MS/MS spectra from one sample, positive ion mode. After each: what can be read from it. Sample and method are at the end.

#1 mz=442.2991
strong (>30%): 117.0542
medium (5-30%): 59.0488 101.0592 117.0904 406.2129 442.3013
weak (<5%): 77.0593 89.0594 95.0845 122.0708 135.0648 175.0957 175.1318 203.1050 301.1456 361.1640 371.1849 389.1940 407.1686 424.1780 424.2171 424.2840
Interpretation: Best ion formula, uncertain: C20H44NO9+. This spectrum alone may not be enough to confirm it. tR 622 s.
Annotated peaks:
  442.3013 precursor
  175.0957 C8H15O4+
  135.0648 C5H11O4+
  117.0904 C6H13O2+
  117.0542 C5H9O3+
  101.0592 C5H9O2+
  59.0488 C3H7O+

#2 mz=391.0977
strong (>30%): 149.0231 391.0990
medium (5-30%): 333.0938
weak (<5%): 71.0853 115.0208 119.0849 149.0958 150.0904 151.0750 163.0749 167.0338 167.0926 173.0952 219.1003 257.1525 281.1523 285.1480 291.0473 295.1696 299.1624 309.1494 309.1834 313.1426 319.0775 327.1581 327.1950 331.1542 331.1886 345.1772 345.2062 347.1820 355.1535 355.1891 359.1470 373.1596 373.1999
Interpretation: Likely formula C17H20O9 ([M+Na]+, ion C17H20NaO9+). Likely class: Benzene and substituted derivatives. This ion alone may not settle the call. tR 631 s.
Annotated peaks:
  391.0990 precursor
  333.0938 C15H18NaO7+ (C2H2O2 lost)
  291.0473 C12H12NaO7+
  167.0338 C8H7O4+
  151.0750 C9H11O2+
  149.0231 C8H5O3+
  71.0853 C5H11+

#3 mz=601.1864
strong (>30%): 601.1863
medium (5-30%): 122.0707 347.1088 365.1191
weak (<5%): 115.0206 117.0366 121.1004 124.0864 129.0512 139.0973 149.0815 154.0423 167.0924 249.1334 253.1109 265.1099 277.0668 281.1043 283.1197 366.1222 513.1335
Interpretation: [M+Na]+ of C28H34O13; best candidate, uncertain: O=C(OCCOCCO)c1ccccc1C(=O)OCCOCCOC(=O)c1ccccc1C(=O)OCCOCCO. Likely class: Carboxylic acids and derivatives. This scan alone may not settle the call. tR 665 s.
Annotated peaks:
  601.1863 precursor
  365.1191 C16H22NaO8+
  347.1088 C16H20NaO7+
  277.0668 C12H14NaO6+
  129.0512 C4H10NaO3+
Ranked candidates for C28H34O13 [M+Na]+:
  O=C(OCCOCCO)c1ccccc1C(=O)OCCOCCOC(=O)c1ccccc1C(=O)OCCOCCO: 66%
  none of these: 34%

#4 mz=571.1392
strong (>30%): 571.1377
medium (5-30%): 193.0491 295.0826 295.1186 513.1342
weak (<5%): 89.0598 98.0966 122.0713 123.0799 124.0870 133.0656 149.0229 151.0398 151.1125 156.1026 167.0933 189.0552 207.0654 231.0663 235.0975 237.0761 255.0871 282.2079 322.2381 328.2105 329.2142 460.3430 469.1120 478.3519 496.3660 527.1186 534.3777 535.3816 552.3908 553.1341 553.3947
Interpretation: Likely formula C26H28O13 ([M+Na]+, ion C26H28NaO13+). This ion alone may not settle the call. tR 693 s.
Annotated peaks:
  571.1377 precursor
  513.1342 C24H26NaO11+ (C2H2O2 lost)
  469.1120 C24H21O10+
  237.0761 C12H13O5+
  207.0654 C11H11O4+
  193.0491 C10H9O4+
  149.0229 C8H5O3+
  123.0799 C8H11O+
  122.0713 C8H10O+•
  89.0598 C4H9O2+

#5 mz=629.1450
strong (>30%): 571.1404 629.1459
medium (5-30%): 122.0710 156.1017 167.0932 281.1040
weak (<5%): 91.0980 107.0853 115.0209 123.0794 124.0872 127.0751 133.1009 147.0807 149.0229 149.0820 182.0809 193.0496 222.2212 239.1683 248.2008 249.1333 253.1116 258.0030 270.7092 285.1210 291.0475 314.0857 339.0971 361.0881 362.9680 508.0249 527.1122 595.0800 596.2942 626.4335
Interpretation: Composition C28H30NaO15+; not identified further. This ion alone may not settle the call. tR 719 s.

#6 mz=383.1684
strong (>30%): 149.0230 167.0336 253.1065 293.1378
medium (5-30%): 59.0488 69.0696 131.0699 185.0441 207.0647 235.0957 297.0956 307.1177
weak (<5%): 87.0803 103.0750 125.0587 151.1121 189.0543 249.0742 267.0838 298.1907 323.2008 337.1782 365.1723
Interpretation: Likely formula C19H26O8 ([M+H]+, ion C19H27O8+). tR 766 s.
Annotated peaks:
  307.1177 C16H19O6+ (C3H8O2 lost)
  297.0956 C14H17O7+ (C5H10O lost)
  293.1378 C16H21O5+ (C3H6O3 lost)
  253.1065 C13H17O5+
  235.0957 C13H15O4+
  207.0647 C11H11O4+
  185.0441 C8H9O5+
  167.0336 C8H7O4+
  149.0230 C8H5O3+
  131.0699 C6H11O3+
  103.0750 C5H11O2+
  69.0696 C5H9+
  59.0488 C3H7O+

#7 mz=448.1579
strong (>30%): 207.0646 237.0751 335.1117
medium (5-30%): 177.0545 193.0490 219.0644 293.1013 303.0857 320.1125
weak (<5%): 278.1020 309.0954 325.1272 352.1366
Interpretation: Best ion formula, uncertain: C22H26NO9+. tR 780 s.
Annotated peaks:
  335.1117 C17H19O7+
  320.1125 C16H18NO6+
  303.0857 C16H15O6+
  293.1013 C15H17O6+
  237.0751 C12H13O5+
  219.0644 C12H11O4+
  207.0646 C11H11O4+
  193.0490 C10H9O4+
  177.0545 C10H9O3+

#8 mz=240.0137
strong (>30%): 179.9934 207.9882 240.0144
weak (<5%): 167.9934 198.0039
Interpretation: Likely methyl 2-(1,3-benzothiazol-2-ylsulfanyl)acetate, COC(=O)CSc1nc2ccccc2s1 (C10H9NO2S2, [M+H]+). Likely class: Benzothiazoles. tR 810 s.
Annotated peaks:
  240.0144 precursor
  207.9882 C9H6NOS2+ (CH4O lost)
  198.0039 C8H8NOS2+ (C2H2O lost)
  179.9934 C8H6NS2+ (C2H4O2 lost)
Ranked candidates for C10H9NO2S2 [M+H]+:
  methyl 2-(1,3-benzothiazol-2-ylsulfanyl)acetate, COC(=O)CSc1nc2ccccc2s1: 80%
  none of these: 20%

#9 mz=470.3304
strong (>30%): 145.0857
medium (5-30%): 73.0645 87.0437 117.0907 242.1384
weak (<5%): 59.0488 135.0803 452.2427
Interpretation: Likely formula C22H44O9 ([M+NH4]+, ion C22H48NO9+). tR 819 s.
Annotated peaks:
  242.1384 C12H20NO4+
  145.0857 C7H13O3+
  135.0803 C9H11O+
  117.0907 C6H13O2+
  87.0437 C4H7O2+
  73.0645 C4H9O+

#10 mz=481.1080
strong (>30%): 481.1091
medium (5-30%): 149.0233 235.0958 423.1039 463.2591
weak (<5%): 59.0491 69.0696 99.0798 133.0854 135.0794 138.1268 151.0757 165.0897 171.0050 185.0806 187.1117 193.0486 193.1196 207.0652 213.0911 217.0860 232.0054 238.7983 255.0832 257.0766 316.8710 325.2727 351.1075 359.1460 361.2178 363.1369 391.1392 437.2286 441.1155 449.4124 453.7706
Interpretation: Best ion formula, uncertain: C23H22NaO10+. This ion alone may not settle the call. tR 872 s.
Annotated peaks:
  481.1091 precursor
  423.1039 C21H20NaO8+ (C2H2O2 lost)
  351.1075 C17H19O8+
  235.0958 C13H15O4+
  217.0860 C13H13O3+
  213.0911 C14H13O2+
  207.0652 C11H11O4+
  193.0486 C10H9O4+
  187.1117 C13H15O+
  185.0806 C9H13O4+
  165.0897 C10H13O2+
  151.0757 C9H11O2+
  149.0233 C8H5O3+
  135.0794 C9H11O+
  133.0854 C6H13O3+
  99.0798 C6H11O+
  69.0696 C5H9+
  59.0491 C3H7O+

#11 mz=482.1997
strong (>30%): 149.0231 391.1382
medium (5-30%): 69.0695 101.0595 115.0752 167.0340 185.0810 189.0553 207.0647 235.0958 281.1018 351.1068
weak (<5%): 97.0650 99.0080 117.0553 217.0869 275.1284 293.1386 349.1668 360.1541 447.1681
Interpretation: Precursor loses C3H9NO2 to 391.1382. Small ions: 115.0752 C6H11O2+, 101.0595 C5H9O2+, 69.0695 C5H9+. No formula scored well. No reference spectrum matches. tR 897 s.

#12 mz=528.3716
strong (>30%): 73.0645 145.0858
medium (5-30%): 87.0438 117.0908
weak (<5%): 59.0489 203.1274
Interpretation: Likely formula C25H50O10 ([M+NH4]+, ion C25H54NO10+). tR 907 s.
Annotated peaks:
  145.0858 C7H13O3+
  117.0908 C6H13O2+
  87.0438 C4H7O2+
  73.0645 C4H9O+

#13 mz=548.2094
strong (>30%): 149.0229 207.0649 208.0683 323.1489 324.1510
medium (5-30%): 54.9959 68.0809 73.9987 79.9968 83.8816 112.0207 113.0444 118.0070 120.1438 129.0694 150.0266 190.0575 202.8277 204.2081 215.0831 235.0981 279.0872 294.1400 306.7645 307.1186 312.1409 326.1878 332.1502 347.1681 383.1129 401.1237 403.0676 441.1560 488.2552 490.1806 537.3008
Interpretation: Composition C27H34NO11+; not identified further. This scan alone may not settle the call. tR 946 s.
Annotated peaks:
  401.1237 C24H19NO5+•
  347.1681 C16H27O8+
  323.1489 C17H23O6+
  307.1186 C19H17NO3+•
  294.1400 C23H18+•
  279.0872 C17H13NO3+•
  207.0649 C11H11O4+
  149.0229 C8H5O3+
  129.0694 C10H9+

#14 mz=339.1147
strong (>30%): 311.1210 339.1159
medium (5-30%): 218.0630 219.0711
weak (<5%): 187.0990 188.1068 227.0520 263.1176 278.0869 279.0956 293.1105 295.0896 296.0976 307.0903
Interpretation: Likely formula C19H18N2O2S ([M+H]+, ion C19H19N2O2S+). tR 948 s.
Annotated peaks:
  339.1159 precursor
  311.1210 C18H19N2OS+ (CO lost)
  219.0711 C12H13NOS+•
  218.0630 C12H12NOS+

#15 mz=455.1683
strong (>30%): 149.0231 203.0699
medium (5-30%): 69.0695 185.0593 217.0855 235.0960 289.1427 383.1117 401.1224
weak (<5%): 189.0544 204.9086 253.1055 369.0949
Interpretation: Likely formula C25H26O8 ([M+H]+, ion C25H27O8+). tR 948 s.
Annotated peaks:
  401.1224 C21H21O8+ (C4H6 lost)
  383.1117 C21H19O7+ (C4H8O lost)
  289.1427 C17H21O4+
  235.0960 C13H15O4+
  217.0855 C13H13O3+
  203.0699 C12H11O3+
  185.0593 C12H9O2+
  149.0231 C8H5O3+
  69.0695 C5H9+
Ranked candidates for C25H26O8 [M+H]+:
  O=C1OCCCCCOC(=O)c2ccc(cc2)C(=O)OCCCCOC(=O)c2ccc1cc2 (in silico): 16%
  none of these: 84%

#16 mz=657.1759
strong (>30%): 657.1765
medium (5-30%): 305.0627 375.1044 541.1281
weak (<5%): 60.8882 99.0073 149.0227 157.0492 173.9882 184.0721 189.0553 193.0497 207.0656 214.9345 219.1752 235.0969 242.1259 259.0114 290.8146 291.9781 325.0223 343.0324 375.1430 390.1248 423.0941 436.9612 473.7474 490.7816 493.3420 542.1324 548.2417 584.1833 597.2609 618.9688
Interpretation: Likely formula C30H34O15 ([M+Na]+, ion C30H34NaO15+). tR 960 s.
Annotated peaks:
  657.1765 precursor
  375.1430 C20H23O7+
  375.1044 C17H20NaO8+
  305.0627 C13H14NaO7+
  207.0656 C11H11O4+
  193.0497 C10H9O4+
  157.0492 C7H9O4+
  149.0227 C8H5O3+
  99.0073 C4H3O3+

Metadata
Source given for the study: environmental samples
Acquired on: LTQ Orbitrap Elite
Preparation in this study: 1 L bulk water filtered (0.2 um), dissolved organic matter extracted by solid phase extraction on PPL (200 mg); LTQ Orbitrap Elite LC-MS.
Material: bulk seawater dissolved organic matter
Extract: solid phase extraction, PPL 200 mg
Study: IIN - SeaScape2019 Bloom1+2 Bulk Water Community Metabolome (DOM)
